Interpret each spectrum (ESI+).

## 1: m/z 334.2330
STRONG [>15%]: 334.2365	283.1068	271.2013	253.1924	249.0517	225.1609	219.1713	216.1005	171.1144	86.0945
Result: Candidate ion formulas, none certain: C15H32N3O5+ (score 0.09, explains 58%).

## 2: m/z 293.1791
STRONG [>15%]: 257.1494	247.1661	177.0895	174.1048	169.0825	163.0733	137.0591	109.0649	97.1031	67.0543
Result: Fragments with one fitting formula: 67.0543 C5H7+.

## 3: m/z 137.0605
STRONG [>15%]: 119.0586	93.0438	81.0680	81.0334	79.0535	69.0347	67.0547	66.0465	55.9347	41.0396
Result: The ion is C8H9O2+.

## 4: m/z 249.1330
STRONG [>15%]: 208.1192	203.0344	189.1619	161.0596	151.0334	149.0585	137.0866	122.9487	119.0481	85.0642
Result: Not annotated.

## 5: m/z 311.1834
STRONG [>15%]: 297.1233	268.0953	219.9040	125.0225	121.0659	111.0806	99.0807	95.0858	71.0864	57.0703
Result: Fragments with one fitting formula: 95.0858 C7H11+, 71.0864 C5H11+, 57.0703 C4H9+.

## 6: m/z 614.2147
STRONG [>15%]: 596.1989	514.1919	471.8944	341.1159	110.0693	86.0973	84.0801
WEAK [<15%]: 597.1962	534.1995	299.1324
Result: Fragments with one fitting formula: 86.0973 C5H12N+, 84.0801 C5H10N+.

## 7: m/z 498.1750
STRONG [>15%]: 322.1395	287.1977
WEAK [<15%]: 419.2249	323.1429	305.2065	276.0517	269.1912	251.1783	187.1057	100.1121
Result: Fragments with one fitting formula: 100.1121 C6H14N+.

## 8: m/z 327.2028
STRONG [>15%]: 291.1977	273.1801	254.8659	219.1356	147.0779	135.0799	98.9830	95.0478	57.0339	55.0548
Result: Fragments with one fitting formula: 57.0339 C3H5O+, 55.0548 C4H7+.

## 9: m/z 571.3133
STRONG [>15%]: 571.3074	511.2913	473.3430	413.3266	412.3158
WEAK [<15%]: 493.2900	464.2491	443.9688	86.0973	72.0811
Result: Precursor loses C2H4O2 to 511.2913. Fragments with one fitting formula: 86.0973 C5H12N+, 72.0811 C4H10N+.

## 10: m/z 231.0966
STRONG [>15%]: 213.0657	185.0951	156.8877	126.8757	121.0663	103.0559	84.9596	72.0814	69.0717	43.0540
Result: Fragments with one fitting formula: 72.0814 C4H10N+, 43.0540 C3H7+.

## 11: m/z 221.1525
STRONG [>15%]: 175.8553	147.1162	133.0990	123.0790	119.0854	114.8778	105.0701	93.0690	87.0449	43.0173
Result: Best ion formula, uncertain: C14H21O2+.

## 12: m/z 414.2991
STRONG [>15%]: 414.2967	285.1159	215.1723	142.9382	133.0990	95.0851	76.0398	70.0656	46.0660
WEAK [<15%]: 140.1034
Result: Fragments with one fitting formula: 95.0851 C7H11+, 76.0398 C2H6NO2+, 70.0656 C4H8N+, 46.0660 C2H8N+.

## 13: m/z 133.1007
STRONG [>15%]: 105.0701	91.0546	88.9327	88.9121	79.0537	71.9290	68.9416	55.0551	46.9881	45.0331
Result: Best ion formula, uncertain: C10H13+. Some main peaks are unassigned, so the spectrum may be mixed.

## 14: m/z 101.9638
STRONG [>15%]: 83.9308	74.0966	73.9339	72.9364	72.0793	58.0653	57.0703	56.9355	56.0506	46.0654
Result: Unassigned.

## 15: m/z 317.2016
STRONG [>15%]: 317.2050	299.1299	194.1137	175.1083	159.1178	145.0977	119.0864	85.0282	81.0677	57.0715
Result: Fragments with one fitting formula: 159.1178 C12H15+, 119.0864 C9H11+, 85.0282 C4H5O2+.

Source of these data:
Organism or sample type: Homo sapiens
Mass spectrometer: 6545 Q-TOF LC/MS
Dataset: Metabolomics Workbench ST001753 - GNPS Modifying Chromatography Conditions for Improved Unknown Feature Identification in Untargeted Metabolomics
Keywords: GNPS
Accession: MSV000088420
